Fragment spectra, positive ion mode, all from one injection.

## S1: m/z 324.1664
{70.0654, 83} <C4H8N+>
{84.0809, 27} <C5H10N+>
{86.0965, 33} <C5H12N+>
{110.0714, 100} <C5H8N3+>
{129.1025, 19} <C6H13N2O+>
{166.0612, 46} <C7H8N3O2+>
{209.1034, 24} <C9H13N4O2+>
{227.1138, 49} <C9H15N4O3+>
{235.1189, 82} <C11H15N4O2+>
{237.0981, 19} <C10H13N4O3+>
Call: Tentatively CC(NC(=O)C(Cc1cnc[nH]1)NC(=O)C1CCCN1)C(=O)O or a related isomer (C14H21N5O4, [M+H]+). It comes off at 0.8 min.
Ranked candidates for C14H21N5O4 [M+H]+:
CC(NC(=O)C(Cc1cnc[nH]1)NC(=O)C1CCCN1)C(=O)O: 0.44
none of these: 0.56

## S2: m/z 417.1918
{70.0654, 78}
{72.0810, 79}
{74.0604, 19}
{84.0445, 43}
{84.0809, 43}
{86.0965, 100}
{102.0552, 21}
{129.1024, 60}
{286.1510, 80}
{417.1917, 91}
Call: By mass alone: 129.1024 C6H13N2O+, 102.0552 C4H8NO2+, 86.0965 C5H12N+, 84.0809 C5H10N+, 84.0445 C4H6NO+, 74.0604 C3H8NO+, 72.0810 C4H10N+, 70.0654 C4H8N+. Commonly read as 86.0965 (leucine or isoleucine immonium), 84.0809 (lysine or pipecolate immonium), 84.0445 (glutamate or glutamine fragment), though other structures fit. Formula candidates: C16H29N6O5S+ (score 0.15, explains 100%). It comes off at 0.8 min.

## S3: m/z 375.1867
{72.0811, 45} <C4H10N+>
{84.0445, 58} <C4H6NO+>
{84.0809, 31} <C5H10N+>
{86.0965, 100} <C5H12N+>
{88.0393, 43} <C3H6NO2+>
{129.1024, 82} <C6H13N2O+>
{132.1021, 30} <C6H14NO2+>
{133.0610, 95} <C4H9N2O3+>
{148.0607, 39} <C5H10NO4+>
{244.0929, 50} <C9H14N3O5+>
Call: Tentatively Leu-Asp-Gln, CC(C)CC(N)C(=O)NC(CC(=O)O)C(=O)NC(CCC(N)=O)C(=O)O or a related isomer (C15H26N4O7, [M+H]+). It comes off at 0.8 min.

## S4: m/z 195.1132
{70.0654, 46} <C4H8N+>
{71.0687, 2}
{98.0601, 12} <C5H8NO+>
{195.1132, 100} <precursor>
Call: Tentatively O=C1C2CCCN2C(=O)C2CCCN12 or a related isomer (C10H14N2O2, [M+H]+). It comes off at 0.8 min.
Ranked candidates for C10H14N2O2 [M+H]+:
O=C1C2CCCN2C(=O)C2CCCN12: 0.68
none of these: 0.32

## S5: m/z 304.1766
{98.0600, 9} <C5H8NO+>
{120.0809, 5} <C8H10N+>
{200.1073, 4} <C13H14NO+>
{217.1334, 25} <C13H17N2O+>
{218.1369, 4}
{244.1443, 6} <C14H18N3O+>
{245.1283, 86} <C14H17N2O2+>
{246.1318, 14}
{287.1500, 15} <C15H19N4O2+>
{304.1766, 100} <precursor>
Call: [M+H]+ of C15H21N5O2; probably N=C(N)NCCCC1NC(=O)C(Cc2ccccc2)NC1=O or a near isomer. Likely class: Carboxylic acids and derivatives. It comes off at 0.9 min.
Ranked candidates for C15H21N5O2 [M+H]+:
N=C(N)NCCCC1NC(=O)C(Cc2ccccc2)NC1=O: 0.76
none of these: 0.24

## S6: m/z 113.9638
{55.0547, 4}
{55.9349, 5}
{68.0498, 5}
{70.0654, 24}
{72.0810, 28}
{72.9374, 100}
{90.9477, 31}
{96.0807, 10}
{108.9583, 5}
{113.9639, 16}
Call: Reads as iron adduct ion (FeC2H4NO+). This scan alone may not settle the call. It comes off at 0.9 min.

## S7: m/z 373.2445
{70.0654, 17} <C4H8N+>
{72.0811, 11} <C4H10N+>
{84.0444, 15} <C4H6NO+>
{84.0808, 9} <C5H10N+>
{86.0965, 97} <C5H12N+>
{129.1025, 10} <C6H13N2O+>
{130.0501, 50} <C5H8NO3+>
{147.0766, 100} <C5H11N2O3+>
{199.1809, 29} <C11H23N2O+>
{260.1603, 11} <C11H22N3O4+>
Call: Tentatively Ile-Ile-Gln, CCC(C)C(N)C(=O)NC(C(=O)NC(CCC(N)=O)C(=O)O)C(C)CC or a related isomer (C17H32N4O5, [M+H]+). It comes off at 0.9 min.
Ranked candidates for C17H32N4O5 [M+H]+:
Ile-Ile-Gln, CCC(C)C(N)C(=O)NC(C(=O)NC(CCC(N)=O)C(=O)O)C(C)CC: 0.12
Ile-Leu-Gln, CCC(C)C(N)C(=O)NC(CC(C)C)C(=O)NC(CCC(N)=O)C(=O)O: 0.04
Leu-Leu-Gln, CC(C)CC(N)C(=O)NC(CC(C)C)C(=O)NC(CCC(N)=O)C(=O)O: 0.03
none of these: 0.81

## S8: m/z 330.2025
{70.0654, 91} <C4H8N+>
{72.0810, 26} <C4H10N+>
{84.0808, 13} <C5H10N+>
{86.0965, 100} <C5H12N+>
{116.0707, 19} <C5H10NO2+>
{129.1025, 14} <C6H13N2O+>
{187.1080, 22} <C8H15N2O3+>
{199.1083, 15} <C9H15N2O3+>
{199.1809, 22} <C11H23N2O+>
{217.1183, 29} <C9H17N2O4+>
Call: Tentatively Ile-Thr-Pro, CCC(C)C(N)C(=O)NC(C(=O)N1CCCC1C(=O)O)C(C)O or a related isomer (C15H27N3O5, [M+H]+). Likely class: Carboxylic acids and derivatives. It comes off at 0.9 min.
Ranked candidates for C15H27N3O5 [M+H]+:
Ile-Thr-Pro, CCC(C)C(N)C(=O)NC(C(=O)N1CCCC1C(=O)O)C(C)O: 0.09
Leu-Thr-Pro, CC(C)CC(N)C(=O)NC(C(=O)N1CCCC1C(=O)O)C(C)O: 0.07
none of these: 0.84

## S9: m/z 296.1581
{70.0654, 38} <C4H8N+>
{72.0810, 24} <C4H10N+>
{84.0808, 32} <C5H10N+>
{86.0964, 30} <C5H12N+>
{110.0713, 20} <C5H8N3+>
{120.0809, 75} <C8H10N+>
{129.1024, 23} <C6H13N2O+>
{183.0743, 58} <C6H12N2NaO3+>
{197.0899, 19} <C7H14N2NaO3+>
{296.1579, 100} <precursor>
Call: Ion C12H23N3NaO4+, likely [M+Na]+ of C12H23N3O4; structure open. It comes off at 0.9 min.

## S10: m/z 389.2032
{84.0445, 96} <C4H6NO+>
{84.0808, 26} <C5H10N+>
{86.0965, 72} <C5H12N+>
{102.0550, 35} <C4H8NO2+>
{129.0660, 100} <C5H9N2O2+>
{129.1024, 54} <C6H13N2O+>
{132.1021, 45} <C6H14NO2+>
{149.0234, 56} <C8H5O3+>
{212.1031, 29} <C9H14N3O3+>
{240.0977, 78} <C10H14N3O4+>
Call: Ion C16H29N4O7+, likely [M+H]+ of C16H28N4O7; structure open. It comes off at 1.0 min.
Ranked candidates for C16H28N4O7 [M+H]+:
Gln-Glu-Ile, CCC(C)C(NC(=O)C(CCC(=O)O)NC(=O)C(N)CCC(N)=O)C(=O)O: 0.07
Gln-Glu-Leu, CC(C)CC(NC(=O)C(CCC(=O)O)NC(=O)C(N)CCC(N)=O)C(=O)O: 0.06
Glu-Gln-Leu, CC(C)CC(NC(=O)C(CCC(N)=O)NC(=O)C(N)CCC(=O)O)C(=O)O: 0.03
none of these: 0.84

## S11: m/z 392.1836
{70.0654, 23} <C4H8N+>
{72.0810, 18} <C4H10N+>
{84.0809, 32} <C5H10N+>
{86.0965, 50} <C5H12N+>
{120.0808, 15} <C8H10N+>
{129.1024, 66} <C6H13N2O+>
{147.0766, 17} <C5H11N2O3+>
{149.0234, 100} <C8H5O3+>
{169.1335, 31} <C9H17N2O+>
{217.1367, 18} <C10H21N2OS+>
Call: Tentatively Leu-Met-Glu, CSCCC(NC(=O)C(N)CC(C)C)C(=O)NC(CCC(=O)O)C(=O)O or a related isomer (C16H29N3O6S, [M+H]+). It comes off at 1.0 min.
Ranked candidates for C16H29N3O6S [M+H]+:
Leu-Met-Glu, CSCCC(NC(=O)C(N)CC(C)C)C(=O)NC(CCC(=O)O)C(=O)O: 0.14
none of these: 0.86

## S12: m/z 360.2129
{70.0654, 5} <C4H8N+>
{72.0810, 6} <C4H10N+>
{74.0603, 11} <C3H8NO+>
{86.0965, 100} <C5H12N+>
{87.0999, 6}
{119.0817, 8} <C4H11N2O2+>
{129.1024, 6} <C6H13N2O+>
{199.1809, 29} <C11H23N2O+>
{227.1753, 8} <C12H23N2O2+>
{230.1136, 6} <C9H16N3O4+>
Call: Ion C16H30N3O6+, likely [M+H]+ of C16H29N3O6; structure open. It comes off at 1.0 min.
Ranked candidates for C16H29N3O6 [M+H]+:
Ile-Ile-Asp, CCC(C)C(N)C(=O)NC(C(=O)NC(CC(=O)O)C(=O)O)C(C)CC: 0.11
Ile-Leu-Asp, CCC(C)C(N)C(=O)NC(CC(C)C)C(=O)NC(CC(=O)O)C(=O)O: 0.09
Leu-Ile-Asp, CCC(C)C(NC(=O)C(N)CC(C)C)C(=O)NC(CC(=O)O)C(=O)O: 0.08
Leu-Leu-Asp, CC(C)CC(N)C(=O)NC(CC(C)C)C(=O)NC(CC(=O)O)C(=O)O: 0.06
none of these: 0.66

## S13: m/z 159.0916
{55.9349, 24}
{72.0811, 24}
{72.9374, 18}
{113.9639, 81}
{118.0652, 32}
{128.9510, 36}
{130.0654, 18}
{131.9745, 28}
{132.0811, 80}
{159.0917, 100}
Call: The ion is C10H11N2+. It comes off at 1.0 min.

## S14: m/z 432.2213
{70.0654, 38} <C4H8N+>
{72.0811, 43} <C4H10N+>
{86.0965, 100} <C5H12N+>
{110.0714, 72} <C5H8N3+>
{116.0708, 80} <C5H10NO2+>
{166.0613, 30} <C7H8N3O2+>
{188.0709, 94} <C11H10NO2+>
{205.0972, 27} <C11H13N2O2+>
{229.1547, 72} <C11H21N2O3+>
{251.1502, 36} <C12H19N4O2+>
Call: Ion formula probably C19H31N5NaO5+. This ion alone may not settle the call. It comes off at 1.0 min.

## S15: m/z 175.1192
{60.0561, 81}
{70.0654, 100} <C4H8N+>
{116.0708, 83} <C5H10NO2+>
{125.0027, 49}
{128.9510, 50}
{130.0654, 26}
{130.0978, 35} <C5H12N3O+>
{135.9457, 26}
{146.9616, 28}
{175.1191, 89} <precursor>
Call: Tentatively Arginine, NC(N)=NCCCC(N)C(=O)O or a related isomer (C6H14N4O2, [M+H]+). Likely class: Carboxylic acids and derivatives. It comes off at 1.0 min.
Ranked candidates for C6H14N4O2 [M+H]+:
Arginine, NC(N)=NCCCC(N)C(=O)O: 0.45
none of these: 0.55

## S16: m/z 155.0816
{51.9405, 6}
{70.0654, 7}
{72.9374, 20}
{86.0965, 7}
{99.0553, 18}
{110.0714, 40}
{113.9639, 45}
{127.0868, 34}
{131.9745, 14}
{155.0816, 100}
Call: Ion formula probably C7H11N2O2+. May be an in-source fragment. It comes off at 1.1 min.

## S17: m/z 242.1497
{69.0702, 6} <C5H9+>
{84.0445, 36} <C4H6NO+>
{86.0965, 68} <C5H12N+>
{121.0649, 6} <C8H9O+>
{129.0660, 45} <C5H9N2O2+>
{169.1335, 6} <C9H17N2O+>
{197.1288, 100} <C10H17N2O2+>
{198.1324, 10}
{225.1232, 67} <C11H17N2O3+>
{226.1268, 9}
Call: Tentatively CC(C)CC1NC(=O)C(CCC(N)=O)NC1=O or a related isomer (C11H19N3O3, [M+H]+). Likely class: Carboxylic acids and derivatives. It comes off at 1.1 min.
Ranked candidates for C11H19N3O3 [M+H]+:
CC(C)CC1NC(=O)C(CCC(N)=O)NC1=O: 0.63
3-(5-butan-2-yl-3,6-dioxopiperazin-2-yl)propanamide, CCC(C)C1NC(=O)C(CCC(N)=O)NC1=O (in silico): 0.03
none of these: 0.34

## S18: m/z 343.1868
{70.0654, 26} <C4H8N+>
{72.0810, 12} <C4H10N+>
{86.0965, 25} <C5H12N+>
{127.0868, 15} <C6H11N2O+>
{130.0653, 29} <C9H8N+>
{153.0658, 13} <C7H9N2O2+>
{155.0815, 35} <C7H11N2O2+>
{284.1391, 56} <C16H18N3O2+>
{326.1609, 15} <C17H20N5O2+>
{343.1874, 100} <precursor>
Call: Ion formula probably C17H23N6O2+. It comes off at 1.1 min.
Ranked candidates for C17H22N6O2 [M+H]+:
NC(N)=NCCCC1NC(=O)C(Cc2c[nH]c3ccccc23)NC1=O: 0.35
none of these: 0.65

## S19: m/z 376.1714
{70.0654, 45} <C4H8N+>
{72.0810, 99} <C4H10N+>
{84.0444, 37} <C4H6NO+>
{86.0965, 90} <C5H12N+>
{102.0551, 29} <C4H8NO2+>
{129.1025, 28} <C6H13N2O+>
{132.1022, 26} <C6H14NO2+>
{181.0609, 47} <C8H9N2O3+>
{217.0819, 100} <C8H13N2O5+>
{245.0768, 47} <C9H13N2O6+>
Call: Ion C15H26N3O8+, likely [M+H]+ of C15H25N3O8; structure open. Likely class: Polypeptides. It comes off at 1.1 min.
Ranked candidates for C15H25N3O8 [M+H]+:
Asp-Glu-Ile, CCC(C)C(NC(=O)C(CCC(=O)O)NC(=O)C(N)CC(=O)O)C(=O)O: 0.12
Asp-Glu-Leu, CC(C)CC(NC(=O)C(CCC(=O)O)NC(=O)C(N)CC(=O)O)C(=O)O: 0.10
Glu-Asp-Leu, CC(C)CC(NC(=O)C(CC(=O)O)NC(=O)C(N)CCC(=O)O)C(=O)O: 0.03
none of these: 0.75

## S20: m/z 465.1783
{70.0654, 19} <C4H8N+>
{72.0810, 13} <C4H10N+>
{84.0809, 10} <C5H10N+>
{86.0964, 13} <C5H12N+>
{129.1025, 10} <C6H13N2O+>
{136.0759, 16} <C8H10NO+>
{146.0603, 24} <C9H8NO+>
{188.0708, 100} <C11H10NO2+>
{189.0741, 13}
{205.0973, 32} <C11H13N2O2+>
Call: Ion formula probably C21H29N4O6S+. It comes off at 1.1 min.
Ranked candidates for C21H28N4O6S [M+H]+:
CSCCC(NC(=O)C(N)CCC(=O)O)C(=O)NC(Cc1c[nH]c2ccccc12)C(=O)O: 0.15
CSCCC(N)C(=O)NC(CCC(=O)O)C(=O)NC(Cc1c[nH]c2ccccc12)C(=O)O: 0.10
none of these: 0.75

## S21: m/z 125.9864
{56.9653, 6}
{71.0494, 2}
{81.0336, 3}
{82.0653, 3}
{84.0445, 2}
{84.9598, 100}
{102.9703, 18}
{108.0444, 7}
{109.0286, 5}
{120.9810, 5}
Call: Reads as calcium adduct ion (CaC3H4NO2+). It comes off at 1.1 min.

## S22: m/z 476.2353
{70.0654, 26} <C4H8N+>
{74.0603, 40} <C3H8NO+>
{84.0444, 35} <C4H6NO+>
{86.0965, 36} <C5H12N+>
{88.0394, 45} <C3H6NO2+>
{133.0610, 100} <C4H9N2O3+>
{215.1387, 24} <C10H19N2O3+>
{227.0661, 40} <C9H11N2O5+>
{233.1494, 42} <C10H21N2O4+>
{244.0927, 73} <C9H14N3O5+>
Call: Ion C19H34N5O9+, likely [M+H]+ of C19H33N5O9; structure open. It comes off at 1.1 min.

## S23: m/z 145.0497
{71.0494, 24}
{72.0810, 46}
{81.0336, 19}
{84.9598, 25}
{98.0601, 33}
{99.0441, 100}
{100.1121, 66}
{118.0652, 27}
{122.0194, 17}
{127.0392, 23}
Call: The ion is C6H9O4+. Much of the strong signal is not assigned to this ion. It comes off at 1.1 min.

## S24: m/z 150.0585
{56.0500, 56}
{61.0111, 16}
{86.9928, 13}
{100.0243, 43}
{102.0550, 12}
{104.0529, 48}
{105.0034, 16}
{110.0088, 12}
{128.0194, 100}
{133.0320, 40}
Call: The ion is C5H12NO2S+. May be an in-source fragment. Much of the strong signal is not assigned to this ion. It comes off at 1.1 min.

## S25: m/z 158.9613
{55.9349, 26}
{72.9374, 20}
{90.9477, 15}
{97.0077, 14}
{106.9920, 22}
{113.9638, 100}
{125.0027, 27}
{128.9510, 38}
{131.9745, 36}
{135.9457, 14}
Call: Likely inorganic or metal-containing ion. It comes off at 1.1 min.

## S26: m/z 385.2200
{70.0654, 28} <C4H8N+>
{72.0811, 16} <C4H10N+>
{84.0808, 12} <C5H10N+>
{86.0965, 62} <C5H12N+>
{125.0713, 12} <C6H9N2O+>
{129.1024, 12} <C6H13N2O+>
{153.0660, 17} <C7H9N2O2+>
{195.0769, 56} <C9H11N2O3+>
{272.1350, 45} <C10H18N5O4+>
{385.2193, 100} <precursor>
Call: Ion formula probably C16H29N6O5+. It comes off at 1.1 min.

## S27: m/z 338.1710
{70.0654, 15} <C4H8N+>
{72.0810, 100} <C4H10N+>
{84.0809, 11} <C5H10N+>
{120.0809, 28} <C8H10N+>
{129.1025, 25} <C6H13N2O+>
{136.0760, 30} <C8H10NO+>
{157.0971, 16} <C7H13N2O2+>
{165.0548, 18} <C9H9O3+>
{182.0815, 38} <C9H12NO3+>
{239.1026, 27} <C11H15N2O4+>
Call: Tentatively Val-Gly-Tyr, CC(C)C(N)C(=O)NCC(=O)NC(Cc1ccc(O)cc1)C(=O)O or a related isomer (C16H23N3O5, [M+H]+). It comes off at 1.1 min.
Ranked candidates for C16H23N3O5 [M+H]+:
Val-Gly-Tyr, CC(C)C(N)C(=O)NCC(=O)NC(Cc1ccc(O)cc1)C(=O)O: 0.34
Gly-Val-Tyr, CC(C)C(NC(=O)CN)C(=O)NC(Cc1ccc(O)cc1)C(=O)O: 0.08
none of these: 0.58

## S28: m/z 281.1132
{70.0290, 34} <C3H4NO+>
{74.0239, 10} <C2H4NO2+>
{120.0809, 100} <C8H10N+>
{121.0842, 10}
{166.0863, 38} <C9H12NO2+>
{167.0896, 5}
{189.1025, 4} <C11H13N2O+>
{235.1076, 38} <C12H15N2O3+>
{236.1112, 5}
{281.1131, 11} <precursor>
Call: [M+H]+ of C13H16N2O5; best candidate, uncertain: beta-aspartyl-phenylalanine, NC(CC(=O)NC(Cc1ccccc1)C(=O)O)C(=O)O. It comes off at 1.2 min.
Ranked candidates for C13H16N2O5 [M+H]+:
beta-aspartyl-phenylalanine, NC(CC(=O)NC(Cc1ccccc1)C(=O)O)C(=O)O: 0.62
Asp-Phe, NC(CC(=O)O)C(=O)NC(Cc1ccccc1)C(=O)O: 0.05
none of these: 0.33

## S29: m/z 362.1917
{72.0810, 20} <C4H10N+>
{74.0603, 35} <C3H8NO+>
{84.0445, 18} <C4H6NO+>
{86.0965, 32} <C5H12N+>
{132.1023, 20} <C6H14NO2+>
{140.0709, 47} <C7H10NO2+>
{168.0656, 24} <C8H10NO3+>
{185.0924, 20} <C8H13N2O3+>
{203.1030, 100} <C8H15N2O4+>
{231.0975, 64} <C9H15N2O5+>
Call: Tentatively Thr-Glu-Ile, CCC(C)C(NC(=O)C(CCC(=O)O)NC(=O)C(N)C(C)O)C(=O)O or a related isomer (C15H27N3O7, [M+H]+). Likely class: Polypeptides. It comes off at 1.2 min.
Ranked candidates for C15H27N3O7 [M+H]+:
Thr-Glu-Leu, CC(C)CC(NC(=O)C(CCC(=O)O)NC(=O)C(N)C(C)O)C(=O)O: 0.25
Thr-Glu-Ile, CCC(C)C(NC(=O)C(CCC(=O)O)NC(=O)C(N)C(C)O)C(=O)O: 0.09
none of these: 0.66

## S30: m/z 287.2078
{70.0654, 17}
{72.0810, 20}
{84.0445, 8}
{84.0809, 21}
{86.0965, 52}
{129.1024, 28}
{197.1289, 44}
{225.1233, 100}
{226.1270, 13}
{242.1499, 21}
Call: Losses from the precursor: C2H7N to 242.1499. By mass alone: 129.1024 C6H13N2O+, 86.0965 C5H12N+, 84.0809 C5H10N+, 84.0445 C4H6NO+, 72.0810 C4H10N+, 70.0654 C4H8N+. Commonly read as 86.0965 (leucine or isoleucine immonium), 84.0809 (lysine or pipecolate immonium), 70.0654 (proline immonium), though other structures fit. Formula candidates: C13H27N4O3+ (score 0.20, explains 82%). It comes off at 1.2 min.

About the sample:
Source: Bifidobacterium adolescentis
Instrument: Q Exactive
Preparation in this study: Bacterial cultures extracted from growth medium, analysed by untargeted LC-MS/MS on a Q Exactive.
Sample: treatment: bile acids added; strain: G000010425 | Bifidobacterium adolescentis L2-32; time: 72 h; material: bacterial culture
Data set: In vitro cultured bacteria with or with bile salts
